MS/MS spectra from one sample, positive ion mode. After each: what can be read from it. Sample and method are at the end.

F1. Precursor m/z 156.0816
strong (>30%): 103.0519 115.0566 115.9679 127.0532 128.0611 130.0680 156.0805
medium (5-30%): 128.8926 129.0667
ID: Tentative composition C11H10N+. Elutes at 2.7 min.

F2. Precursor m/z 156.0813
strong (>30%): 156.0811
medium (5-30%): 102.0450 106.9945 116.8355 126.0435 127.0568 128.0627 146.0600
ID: Tentative composition C11H10N+. Elutes at 2.9 min.

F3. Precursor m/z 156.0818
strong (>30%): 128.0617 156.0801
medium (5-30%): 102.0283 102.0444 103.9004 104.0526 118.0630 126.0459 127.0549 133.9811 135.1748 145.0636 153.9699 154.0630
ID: Tentative composition C11H10N+. A better scan would help confirm this. Elutes at 3.2 min.
Peaks: 127.0549: C10H7+ (CH3N lost); 156.0801: C11H10N+ precursor

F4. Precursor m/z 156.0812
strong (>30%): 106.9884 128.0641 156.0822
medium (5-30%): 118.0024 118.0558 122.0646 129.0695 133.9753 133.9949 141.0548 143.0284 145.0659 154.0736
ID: Tentative composition C11H10N+. May be an in-source fragment. Elutes at 3.5 min.

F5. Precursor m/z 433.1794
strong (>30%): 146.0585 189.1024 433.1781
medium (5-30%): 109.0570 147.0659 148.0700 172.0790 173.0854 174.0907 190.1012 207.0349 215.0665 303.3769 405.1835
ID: Tentatively O=C(COc1ccc2c3c(c(=O)oc2c1)CCC3)N1CC2CC(C1)c1cccc(=O)n1C2 (C25H24N2O5, [M+H]+). Elutes at 4.1 min.
Candidates for C25H24N2O5 [M+H]+, with the chance of each: 0.52 O=C(COc1ccc2c3c(c(=O)oc2c1)CCC3)N1CC2CC(C1)c1cccc(=O)n1C2; 0.48 not listed
Peaks: 147.0659: C6H11O4+; 174.0907: C11H12NO+; 189.1024: C11H13N2O+; 215.0665: C8H11N2O5+; 405.1835: C24H25N2O4+ (CO lost); 433.1781: C25H25N2O5+ precursor

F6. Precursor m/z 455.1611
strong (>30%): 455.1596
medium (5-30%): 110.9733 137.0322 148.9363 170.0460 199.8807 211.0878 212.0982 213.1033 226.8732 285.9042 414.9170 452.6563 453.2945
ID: Ion formula C25H24N2NaO5+; adduct and structure open. Another ion of the same compound would help confirm this. Elutes at 4.1 min.

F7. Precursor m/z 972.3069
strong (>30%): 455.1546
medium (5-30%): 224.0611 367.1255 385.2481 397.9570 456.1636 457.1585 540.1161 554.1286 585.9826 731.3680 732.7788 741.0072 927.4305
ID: Tentative composition C46H54NO22+. Elutes at 4.2 min.
Peaks: 367.1255: C14H23O11+; 397.9570: C2H8NO22+; 554.1286: C27H24NO12+

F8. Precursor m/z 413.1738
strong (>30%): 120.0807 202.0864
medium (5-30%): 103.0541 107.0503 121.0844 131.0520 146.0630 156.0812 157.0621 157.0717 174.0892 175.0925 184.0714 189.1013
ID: Formula candidates: C19H29N2O6S+, score 0.12. Elutes at 4.3 min.

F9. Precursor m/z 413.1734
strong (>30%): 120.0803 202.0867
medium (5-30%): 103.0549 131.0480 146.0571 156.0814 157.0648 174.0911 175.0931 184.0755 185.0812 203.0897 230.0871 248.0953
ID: Formula candidates: C19H29N2O6S+, score 0.11. Elutes at 4.3 min.

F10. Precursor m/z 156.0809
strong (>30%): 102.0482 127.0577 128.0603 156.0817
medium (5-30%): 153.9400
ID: Tentative composition C11H10N+. Elutes at 4.4 min.

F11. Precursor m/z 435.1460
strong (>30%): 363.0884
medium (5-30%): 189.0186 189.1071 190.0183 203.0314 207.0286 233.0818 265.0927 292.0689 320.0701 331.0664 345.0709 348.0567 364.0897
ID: Formula candidates: C23H23N4O3S+, score 0.15; C14H31N2O9S2+, score 0.09. Elutes at 4.4 min.

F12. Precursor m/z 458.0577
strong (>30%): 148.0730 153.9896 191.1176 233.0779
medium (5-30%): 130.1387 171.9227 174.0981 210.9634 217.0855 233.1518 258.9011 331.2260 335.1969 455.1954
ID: Tentative composition C21H21BrN3O2S+. A better scan would help confirm this. Elutes at 4.7 min.

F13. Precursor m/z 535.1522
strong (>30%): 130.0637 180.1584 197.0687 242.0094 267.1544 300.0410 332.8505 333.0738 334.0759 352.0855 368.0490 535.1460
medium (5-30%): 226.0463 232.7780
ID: Likely CC(Oc1ccc2c(-c3ccccc3)cc(=O)oc2c1)C(=O)NC(Cc1c[nH]c2ccc(O)cc12)C(=O)O (C29H24N2O7, [M+Na]+). Another ion of the same compound would help confirm this. Elutes at 4.7 min.
Peaks: 197.0687: C10H10N2NaO+; 226.0463: C11H9NNaO3+; 535.1460: C29H24N2NaO7+ precursor

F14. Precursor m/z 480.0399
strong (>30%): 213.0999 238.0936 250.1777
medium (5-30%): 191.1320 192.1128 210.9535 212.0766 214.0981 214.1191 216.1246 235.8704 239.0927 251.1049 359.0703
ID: Best structure, with high confidence: O=C(C=Cc1ccc(Br)cc1)NC(=S)N1CC2CC(C1)c1cccc(=O)n1C2 (C21H20BrN3O2S, [M+Na]+). A better scan would help confirm this. Elutes at 4.8 min.
Candidates for C21H20BrN3O2S [M+Na]+, with the chance of each: 0.93 O=C(C=Cc1ccc(Br)cc1)NC(=S)N1CC2CC(C1)c1cccc(=O)n1C2; 0.07 not listed
Peaks: 210.9535: C4H8BrN2OS+; 212.0766: C10H14NO2S+; 213.0999: C11H14N2NaO+; 238.0936: C12H13N3NaO+

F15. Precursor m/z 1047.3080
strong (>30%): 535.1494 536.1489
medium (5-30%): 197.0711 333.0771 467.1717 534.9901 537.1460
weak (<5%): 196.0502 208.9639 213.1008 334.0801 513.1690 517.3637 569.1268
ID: Ion formula C58H48N4NaO14+; adduct and structure open. Another ion of the same compound would help confirm this. Much of the strong signal is not assigned to this ion. Elutes at 4.8 min.

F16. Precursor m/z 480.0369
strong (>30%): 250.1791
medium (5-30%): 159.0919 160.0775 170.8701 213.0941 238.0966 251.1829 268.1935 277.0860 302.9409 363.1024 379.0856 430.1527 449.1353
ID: Ion formula C21H20BrN3NaO2S+; adduct and structure open. A better scan would help confirm this. Much of the strong signal is not assigned to this ion. Elutes at 4.9 min.

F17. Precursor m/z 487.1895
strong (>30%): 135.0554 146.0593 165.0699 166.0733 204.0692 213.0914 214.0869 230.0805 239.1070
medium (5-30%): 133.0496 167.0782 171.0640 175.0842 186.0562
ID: Formula candidates: C25H31N2O6S+, score 0.10. Elutes at 4.9 min.

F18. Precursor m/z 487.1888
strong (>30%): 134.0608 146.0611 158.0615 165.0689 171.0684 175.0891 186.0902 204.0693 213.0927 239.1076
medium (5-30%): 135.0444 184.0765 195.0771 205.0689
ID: Formula candidates: C25H31N2O6S+, score 0.10. Elutes at 4.9 min.

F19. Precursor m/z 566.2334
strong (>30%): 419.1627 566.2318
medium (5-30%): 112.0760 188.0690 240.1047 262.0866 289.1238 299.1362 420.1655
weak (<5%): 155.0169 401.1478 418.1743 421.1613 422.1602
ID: Formula candidates: C26H36N3O11+, score 0.18. Elutes at 5.1 min.

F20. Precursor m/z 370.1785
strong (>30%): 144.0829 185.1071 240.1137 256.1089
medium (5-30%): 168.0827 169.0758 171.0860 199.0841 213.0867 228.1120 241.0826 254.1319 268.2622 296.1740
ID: Ion C20H24N3O4+, likely [M+H]+ of C20H23N3O4; structure open. A better scan would help confirm this. Elutes at 5.3 min.
Candidates for C20H23N3O4 [M+H]+, with the chance of each: 0.47 CC(C)CC(C(=O)O)N1C(=O)N2CCc3c([nH]c4ccccc34)C2(C)C1=O; 0.53 not listed
Peaks: 144.0829: C10H10N+; 168.0827: C12H10N+; 169.0758: C11H9N2+; 185.1071: C12H13N2+ (C8H11NO4 lost); 213.0867: C9H13N2O4+ (C11H11N lost); 228.1120: C13H14N3O+ (C7H10O3 lost); 240.1137: C14H14N3O+ (C6H10O3 lost); 254.1319: C15H16N3O+ (C5H8O3 lost); 256.1089: C14H14N3O2+ (C6H10O2 lost)

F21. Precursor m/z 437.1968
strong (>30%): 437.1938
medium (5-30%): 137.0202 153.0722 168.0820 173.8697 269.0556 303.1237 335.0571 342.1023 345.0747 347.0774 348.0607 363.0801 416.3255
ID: Tentative composition C24H30NaO6+. A better scan would help confirm this. Elutes at 5.4 min.

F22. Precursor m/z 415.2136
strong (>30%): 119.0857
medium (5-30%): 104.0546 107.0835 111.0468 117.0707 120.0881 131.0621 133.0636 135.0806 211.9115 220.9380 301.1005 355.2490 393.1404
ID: Tentative composition C24H31O6+. Elutes at 5.4 min.
Peaks: 117.0707: C9H9+; 119.0857: C9H11+; 133.0636: C9H9O+; 135.0806: C9H11O+

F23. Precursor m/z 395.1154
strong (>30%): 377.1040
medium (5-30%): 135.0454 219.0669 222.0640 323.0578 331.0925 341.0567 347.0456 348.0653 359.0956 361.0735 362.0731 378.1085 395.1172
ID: Tentative composition C23H17FN2NaO2+. Another ion of the same compound would help confirm this. Elutes at 5.6 min.
Peaks: 135.0454: C8H7O2+; 323.0578: C19H9FN2NaO+ (C4H8O lost); 377.1040: C23H15FN2NaO+ (H2O lost); 395.1172: C23H17FN2NaO2+ precursor

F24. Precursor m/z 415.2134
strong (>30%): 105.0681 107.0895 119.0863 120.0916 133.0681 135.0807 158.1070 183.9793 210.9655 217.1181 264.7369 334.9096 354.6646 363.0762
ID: Tentative composition C24H31O6+. A better scan would help confirm this. Much of the strong signal is not assigned to this ion. Elutes at 5.6 min.

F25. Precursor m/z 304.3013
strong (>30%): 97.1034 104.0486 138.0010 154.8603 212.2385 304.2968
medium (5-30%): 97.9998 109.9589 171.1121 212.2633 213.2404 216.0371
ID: Tentatively Benzododecinium, CCCCCCCCCCCC[N+](C)(C)Cc1ccccc1 or a related isomer (C21H38N, [M]+). Much of the strong signal is not assigned to this ion. Elutes at 5.6 min.

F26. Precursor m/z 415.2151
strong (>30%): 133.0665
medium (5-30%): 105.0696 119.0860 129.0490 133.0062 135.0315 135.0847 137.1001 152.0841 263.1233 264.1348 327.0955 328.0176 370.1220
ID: Tentative composition C24H31O6+. A better scan would help confirm this. Elutes at 5.8 min.
Candidates, with the chance of each: 0.06 Schizandrin, COc1cc2c(c(OC)c1OC)-c1c(cc(OC)c(OC)c1OC)CC(C)(O)C(C)C2 as [M+H-H2O]+; 0.04 CCc1ccc(C2OC3COC(c4ccc(CC)cc4)OC3C(C(O)CO)O2)cc1 as [M+H]+; 0.04 Dimethyldibenzylidene sorbitol, Cc1ccc(C2OC3COC(c4ccc(C)c(C)c4)OC3C(C(O)CO)O2)cc1C as [M+H]+; 0.86 not listed
Peaks: 105.0696: C8H9+; 119.0860: C9H11+; 133.0665: C9H9O+

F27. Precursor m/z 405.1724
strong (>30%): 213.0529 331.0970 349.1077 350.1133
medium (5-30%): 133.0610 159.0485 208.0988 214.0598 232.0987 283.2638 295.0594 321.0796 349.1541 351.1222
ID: Tentatively osajin, CC(C)=CCc1c2c(c3occ(-c4ccc(O)cc4)c(=O)c3c1O)C=CC(C)(C)O2 or a related isomer (C25H24O5, [M+H]+). Elutes at 5.8 min.
Candidates for C25H24O5 [M+H]+, with the chance of each: 0.26 osajin, CC(C)=CCc1c2c(c3occ(-c4ccc(O)cc4)c(=O)c3c1O)C=CC(C)(C)O2; 0.08 Warangalone, CC(C)=CCc1c2c(c(O)c3c(=O)c(-c4ccc(O)cc4)coc13)C=CC(C)(C)O2; 0.66 not listed
Peaks: 213.0529: C13H9O3+ (C12H16O2 lost); 295.0594: C17H11O5+ (C8H14 lost); 321.0796: C19H13O5+ (C6H12 lost); 331.0970: C21H15O4+ (C4H10O lost); 349.1077: C21H17O5+ (C4H8 lost); 351.1222: C21H19O5+ (C4H6 lost)

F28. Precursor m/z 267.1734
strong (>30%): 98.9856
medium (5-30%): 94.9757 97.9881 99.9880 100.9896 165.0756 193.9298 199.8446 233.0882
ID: Ion formula C12H28O4P+; adduct and structure open. A better scan would help confirm this. Much of the strong signal is not assigned to this ion. Elutes at 5.8 min.

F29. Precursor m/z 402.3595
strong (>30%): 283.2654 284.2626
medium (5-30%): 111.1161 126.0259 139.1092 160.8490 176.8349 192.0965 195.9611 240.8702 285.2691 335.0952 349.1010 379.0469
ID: Tentative composition C23H48NO4+. A better scan would help confirm this. Much of the strong signal is not assigned to this ion. Elutes at 5.9 min.

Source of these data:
Instrument: maXis
Material: natural product library compound MLS001076861
Method: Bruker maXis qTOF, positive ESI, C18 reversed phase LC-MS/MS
Run type: standard
Data set: NIH Natural Products Library
MassIVE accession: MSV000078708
